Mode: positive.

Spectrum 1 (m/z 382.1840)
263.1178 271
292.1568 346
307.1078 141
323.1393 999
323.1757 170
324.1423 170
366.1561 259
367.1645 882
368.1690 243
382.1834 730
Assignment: Likely formula C22H24N2O4 ([M+H]+, ion C22H25N2O4+). What was isolated is the M+1 isotope of that ion. Confidence 0.76. Observed at 19.1 min.

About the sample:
Sample origin: Mitragyna speciosa
Acquired on: Q Exactive Plus
Method: positive mode, Q Exactive Plus
Material: leaf
Strain: red vein
Title: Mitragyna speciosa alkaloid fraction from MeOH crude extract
